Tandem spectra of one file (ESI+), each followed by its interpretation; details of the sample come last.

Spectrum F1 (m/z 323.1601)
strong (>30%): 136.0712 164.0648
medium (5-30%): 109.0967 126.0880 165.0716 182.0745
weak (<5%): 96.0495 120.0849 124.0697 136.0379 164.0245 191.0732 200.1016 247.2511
Ion formula C16H23N2O5+; adduct and structure open. This scan alone may not settle the call. Some main peaks are unassigned, so the spectrum may be mixed. It comes off at 3.1 min.

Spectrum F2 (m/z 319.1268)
strong (>30%): 243.1104 255.1100 256.0970 [C15H14NO3+ (loss of CH5NO2)]
medium (5-30%): 210.0863 215.0811 [C12H11N2O2+] 227.0779 227.1154 228.0984 240.0854 [C11H14NO5+ (loss of C5H5N)] 241.0919 257.0987 257.1267 [C15H17N2O2+ (loss of CH2O3)] 258.1131 [C15H16NO3+ (loss of CH3NO2)] 285.1204
Ion C16H19N2O5+, likely [M+H]+ of C16H18N2O5; structure open. Confidence 0.88. It comes off at 3.4 min.

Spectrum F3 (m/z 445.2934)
strong (>30%): 251.1766 [C19H23+] 269.1876 [C19H25O+]
medium (5-30%): 131.0822 143.0793 157.0957 159.1102 169.0995 [C13H13+] 171.1137 195.1101 209.1279 241.1884 270.1904 281.2240 [C21H29+] 299.2388 [C21H31O+]
Ion formula probably C27H41O5+. Confidence 0.80. It comes off at 3.6 min.

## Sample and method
Source given for the study: animalia
Instrument: maXis
Preparation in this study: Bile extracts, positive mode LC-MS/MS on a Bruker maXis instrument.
Method: positive mode LC-MS/MS, maXis
Material: bile
Dataset: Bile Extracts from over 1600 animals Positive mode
Tags: Bile Acids, Animals, Bile Salts
